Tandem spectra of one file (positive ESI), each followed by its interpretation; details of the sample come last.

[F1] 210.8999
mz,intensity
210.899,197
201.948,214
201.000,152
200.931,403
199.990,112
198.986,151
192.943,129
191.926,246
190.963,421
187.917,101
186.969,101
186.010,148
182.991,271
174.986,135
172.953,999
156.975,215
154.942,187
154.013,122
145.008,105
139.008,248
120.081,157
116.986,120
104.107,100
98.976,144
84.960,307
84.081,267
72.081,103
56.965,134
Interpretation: Unassigned. Retention 15 s.

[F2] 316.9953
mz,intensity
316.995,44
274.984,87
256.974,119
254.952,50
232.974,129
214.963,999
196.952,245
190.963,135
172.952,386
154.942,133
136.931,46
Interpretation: Likely inorganic or metal-containing ion. Retention 16 s.

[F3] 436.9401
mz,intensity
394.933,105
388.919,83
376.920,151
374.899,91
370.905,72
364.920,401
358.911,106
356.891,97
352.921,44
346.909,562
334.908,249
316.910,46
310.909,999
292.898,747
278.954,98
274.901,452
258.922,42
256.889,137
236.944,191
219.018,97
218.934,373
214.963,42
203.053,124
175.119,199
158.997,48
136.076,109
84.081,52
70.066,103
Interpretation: Likely inorganic or metal-containing ion. Retention 18 s.

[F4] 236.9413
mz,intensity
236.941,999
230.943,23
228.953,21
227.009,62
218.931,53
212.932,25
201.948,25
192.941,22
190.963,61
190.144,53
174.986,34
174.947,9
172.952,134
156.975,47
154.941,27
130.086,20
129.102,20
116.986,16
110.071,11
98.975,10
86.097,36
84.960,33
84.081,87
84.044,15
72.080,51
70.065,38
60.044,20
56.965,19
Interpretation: Precursor loses H2O to 218.931, HPO3 to 156.975. Retention 18 s.

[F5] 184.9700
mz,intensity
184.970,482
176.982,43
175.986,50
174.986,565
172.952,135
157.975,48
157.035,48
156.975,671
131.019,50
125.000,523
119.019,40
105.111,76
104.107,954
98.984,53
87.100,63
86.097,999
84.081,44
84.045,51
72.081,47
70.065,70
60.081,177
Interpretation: Precursor loses CO to 156.975. Retention 18 s.

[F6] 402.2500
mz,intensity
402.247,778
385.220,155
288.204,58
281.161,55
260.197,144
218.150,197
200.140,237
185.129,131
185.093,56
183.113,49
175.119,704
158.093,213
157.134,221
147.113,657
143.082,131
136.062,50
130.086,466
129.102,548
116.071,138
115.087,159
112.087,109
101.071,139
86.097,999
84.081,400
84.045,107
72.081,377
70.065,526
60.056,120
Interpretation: Candidate ion formulas, none certain: C21H32N5O3+ (96% of fragment height). Top candidate: [M+H]+ of C21H31N5O3. Under C21H32N5O3+: peaks explained: 288.204 C12H26N5O3+, 281.161 C13H21N4O3+, 260.197 C12H26N3O3+, 218.150 C9H20N3O3+, 200.140 C9H18N3O2+, 185.129 C9H17N2O2+, 185.093 C8H13N2O3+, 183.113 C9H15N2O2+, 175.119 C6H15N4O2+, 158.093 C6H12N3O2+, 157.134 C8H17N2O+, 147.113 C6H15N2O2+, 143.082 C6H11N2O2+, 136.062 C5H6N5+, 130.086 C6H12NO2+, 129.102 C6H13N2O+, 116.071 C5H10NO2+, 115.087 C5H11N2O+, 112.087 C5H10N3+, 101.071 C4H9N2O+, 86.097 C5H12N+, 84.081 C5H10N+, 84.045 C4H6NO+, 72.081 C4H10N+, 70.065 C4H8N+. Retention 19 s.

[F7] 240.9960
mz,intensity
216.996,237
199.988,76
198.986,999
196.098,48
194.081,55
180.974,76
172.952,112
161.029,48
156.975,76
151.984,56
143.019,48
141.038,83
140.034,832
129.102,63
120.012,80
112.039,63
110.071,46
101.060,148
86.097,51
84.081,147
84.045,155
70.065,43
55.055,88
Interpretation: Precursor loses C2H2O to 198.986. Retention 19 s.

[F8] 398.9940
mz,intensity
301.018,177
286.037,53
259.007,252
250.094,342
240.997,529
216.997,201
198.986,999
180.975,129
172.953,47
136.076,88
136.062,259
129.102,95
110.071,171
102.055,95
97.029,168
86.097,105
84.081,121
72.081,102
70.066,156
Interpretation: Precursor loses H3PO4 to 301.018. Small ions: 136.076 C8H10NO+, 110.071 C5H8N3+, 102.055 C4H8NO2+, 97.029 C5H5O2+, 86.097 C5H12N+, 84.081 C5H10N+, 72.081 C4H10N+, 70.066 C4H8N+. Retention 22 s.

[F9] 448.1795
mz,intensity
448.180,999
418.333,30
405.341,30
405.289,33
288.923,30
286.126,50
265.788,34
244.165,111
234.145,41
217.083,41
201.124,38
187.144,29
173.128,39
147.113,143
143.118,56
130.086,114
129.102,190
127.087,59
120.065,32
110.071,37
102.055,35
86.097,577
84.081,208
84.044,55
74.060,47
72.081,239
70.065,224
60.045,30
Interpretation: Small ions: 147.113 C6H15N2O2+, 130.086 C6H12NO2+, 127.087 C6H11N2O+, 120.065 C4H10NO3+, 110.071 C5H8N3+, 102.055 C4H8NO2+, 86.097 C5H12N+, 84.081 C5H10N+, 84.044 C4H6NO+, 74.060 C3H8NO+, 72.081 C4H10N+, 70.065 C4H8N+, 60.045 C2H6NO+. Retention 34 s.

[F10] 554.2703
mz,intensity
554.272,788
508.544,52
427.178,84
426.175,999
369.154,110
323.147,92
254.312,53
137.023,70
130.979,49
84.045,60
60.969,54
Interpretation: [M+Na]+ of C25H37N7O6; a weak lead is CC(N)C(=O)NC(C)C(=O)NC(Cc1c[nH]c2ccccc12)C(=O)NCC(=O)NC(CCCCN)C(=O)O or something close to it. Retention 36 s.
Chance of each structure for C25H37N7O6 [M+Na]+: CC(N)C(=O)NC(C)C(=O)NC(Cc1c[nH]c2ccccc12)C(=O)NCC(=O)NC(CCCCN)C(=O)O, p=0.51; none of these, p=0.49
Fragment ions: 84.045 C4H6NO+; 137.023 C7H5O3+; 369.154 C17H22N4NaO4+; 426.175 C19H25N5NaO5+; 554.272 C25H37N7NaO6+ precursor

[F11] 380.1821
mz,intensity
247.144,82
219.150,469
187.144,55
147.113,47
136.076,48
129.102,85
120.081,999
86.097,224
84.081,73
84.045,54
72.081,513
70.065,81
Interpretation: [M+H]+ of C18H25N3O6; a weak lead is Val-Phe-Asp, CC(C)C(N)C(=O)NC(Cc1ccccc1)C(=O)NC(CC(=O)O)C(=O)O or something close to it. Retention 58 s.
Chance of each structure for C18H25N3O6 [M+H]+: Val-Phe-Asp, CC(C)C(N)C(=O)NC(Cc1ccccc1)C(=O)NC(CC(=O)O)C(=O)O, p=0.63; none of these, p=0.37
Fragment ions: 70.065 C4H8N+; 72.081 C4H10N+; 84.045 C4H6NO+; 84.081 C5H10N+; 86.097 C5H12N+; 120.081 C8H10N+; 129.102 C6H13N2O+; 136.076 C8H10NO+; 147.113 C6H15N2O2+; 187.144 C9H19N2O2+; 219.150 C13H19N2O+; 247.144 C14H19N2O2+

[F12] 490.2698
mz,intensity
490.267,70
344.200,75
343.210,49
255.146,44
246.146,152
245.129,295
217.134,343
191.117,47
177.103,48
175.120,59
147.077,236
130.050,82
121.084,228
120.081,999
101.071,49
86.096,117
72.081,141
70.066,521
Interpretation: Candidate ion formulas, none certain: C29H36N3O4+ (94% of fragment height); C21H40N5O6S+ (98% of fragment height). Small ions: 147.077 C5H11N2O3+, 130.050 C5H8NO3+, 120.081 C8H10N+, 86.096 C5H12N+, 72.081 C4H10N+, 70.066 C4H8N+. Retention 125 s.

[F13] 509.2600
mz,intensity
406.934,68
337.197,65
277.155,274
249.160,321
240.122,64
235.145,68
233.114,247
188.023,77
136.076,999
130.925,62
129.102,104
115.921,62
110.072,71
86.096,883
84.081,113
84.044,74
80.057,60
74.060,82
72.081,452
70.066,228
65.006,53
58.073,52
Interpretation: Best ion formula, uncertain: C24H37N4O8+. Another ion of the same compound would help confirm this. Retention 126 s.
Fragment ions: 70.066 C4H8N+; 72.081 C4H10N+; 74.060 C3H8NO+; 84.044 C4H6NO+; 84.081 C5H10N+; 86.096 C5H12N+; 110.072 C5H8N3+; 129.102 C6H13N2O+; 136.076 C8H10NO+; 233.114 C9H17N2O5+; 235.145 C13H19N2O2+; 249.160 C14H21N2O2+; 277.155 C15H21N2O3+; 337.197 C14H29N2O7+

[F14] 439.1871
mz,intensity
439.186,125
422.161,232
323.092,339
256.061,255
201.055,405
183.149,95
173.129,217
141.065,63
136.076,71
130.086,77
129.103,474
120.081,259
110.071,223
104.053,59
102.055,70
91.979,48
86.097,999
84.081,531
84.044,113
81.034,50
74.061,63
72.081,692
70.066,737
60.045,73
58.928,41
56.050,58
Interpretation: Candidate ion formulas, none certain: C24H27N2O6+ (95% of fragment height); C16H31N4O8S+ (100% of fragment height). Under C24H27N2O6+: fragment formulas: 422.161 C24H24NO6+, 323.092 C19H15O5+, 256.061 C14H10NO4+, 201.055 C12H9O3+, 183.149 C10H19N2O+, 173.129 C8H17N2O2+, 141.065 C6H9N2O2+, 136.076 C8H10NO+, 130.086 C6H12NO2+, 129.103 C6H13N2O+, 120.081 C8H10N+, 102.055 C4H8NO2+, 86.097 C5H12N+, 84.081 C5H10N+, 84.044 C4H6NO+, 81.034 C5H5O+, 74.061 C3H8NO+, 72.081 C4H10N+, 70.066 C4H8N+, 60.045 C2H6NO+, 56.050 C3H6N+. Precursor loses NH3 to 422.161. Retention 132 s.

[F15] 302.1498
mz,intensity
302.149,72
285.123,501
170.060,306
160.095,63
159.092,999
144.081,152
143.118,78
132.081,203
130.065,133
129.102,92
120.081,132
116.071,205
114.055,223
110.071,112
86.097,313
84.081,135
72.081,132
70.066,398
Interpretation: [M+H]+ of C16H19N3O3; probably trp-pro, NC(Cc1c[nH]c2ccccc12)C(=O)N1CCCC1C(=O)O or a near isomer. Retention 146 s.
Chance of each structure for C16H19N3O3 [M+H]+: trp-pro, NC(Cc1c[nH]c2ccccc12)C(=O)N1CCCC1C(=O)O, p=0.80; none of these, p=0.20
Fragment ions: 70.066 C4H8N+; 72.081 C4H10N+; 84.081 C5H10N+; 86.097 C5H12N+; 110.071 C5H8N3+; 114.055 C5H8NO2+; 116.071 C5H10NO2+; 120.081 C8H10N+; 129.102 C6H13N2O+; 130.065 C9H8N+; 132.081 C9H10N+; 143.118 C7H15N2O+; 144.081 C10H10N+; 159.092 C10H11N2+; 170.060 C11H8NO+; 285.123 C16H17N2O3+ loss of NH3; 302.149 C16H20N3O3+ precursor

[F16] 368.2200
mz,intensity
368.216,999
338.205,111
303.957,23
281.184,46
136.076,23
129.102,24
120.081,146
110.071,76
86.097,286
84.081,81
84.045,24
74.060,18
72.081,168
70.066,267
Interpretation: Small ions: 136.076 C8H10NO+, 129.102 C6H13N2O+, 120.081 C8H10N+, 110.071 C5H8N3+, 86.097 C5H12N+, 84.081 C5H10N+, 84.045 C4H6NO+, 74.060 C3H8NO+, 72.081 C4H10N+, 70.066 C4H8N+. Retention 186 s.

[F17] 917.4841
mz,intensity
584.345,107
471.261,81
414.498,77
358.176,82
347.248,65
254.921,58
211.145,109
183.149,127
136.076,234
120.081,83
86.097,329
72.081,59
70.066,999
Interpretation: Small ions: 136.076 C8H10NO+, 120.081 C8H10N+, 86.097 C5H12N+, 72.081 C4H10N+, 70.066 C4H8N+. Retention 208 s.

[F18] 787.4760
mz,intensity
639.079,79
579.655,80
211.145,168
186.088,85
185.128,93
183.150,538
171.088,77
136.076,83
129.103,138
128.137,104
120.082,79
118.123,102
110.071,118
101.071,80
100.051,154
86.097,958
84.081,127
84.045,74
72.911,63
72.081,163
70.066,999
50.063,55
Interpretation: C39H63N8O9+; most likely C39H62N8O9 as [M+H]+. No structure assigned. A better scan would help confirm this. Retention 227 s.
Fragment ions: 70.066 C4H8N+; 72.081 C4H10N+; 84.045 C4H6NO+; 84.081 C5H10N+; 86.097 C5H12N+; 100.051 C3H6N3O+; 101.071 C4H9N2O+; 110.071 C5H8N3+; 118.123 C6H16NO+; 120.082 C8H10N+; 129.103 C6H13N2O+; 136.076 C8H10NO+; 171.088 C6H11N4O2+; 183.150 C10H19N2O+; 186.088 C7H12N3O3+; 211.145 C11H19N2O2+

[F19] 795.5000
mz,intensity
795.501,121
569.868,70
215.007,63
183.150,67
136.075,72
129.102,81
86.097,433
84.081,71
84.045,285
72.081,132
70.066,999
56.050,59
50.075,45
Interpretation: Small ions: 86.097 C5H12N+, 84.081 C5H10N+, 84.045 C4H6NO+, 72.081 C4H10N+, 70.066 C4H8N+, 56.050 C3H6N+. Retention 228 s.

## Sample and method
Sample origin: Mus musculus
Instrument: Q Exactive
Preparation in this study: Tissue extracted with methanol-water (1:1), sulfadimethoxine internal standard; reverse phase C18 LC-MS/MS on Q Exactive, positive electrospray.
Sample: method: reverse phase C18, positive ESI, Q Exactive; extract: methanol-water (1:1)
Study: ABX 3D Mouse Plates 1-16
Tags: 3DMouse
Repository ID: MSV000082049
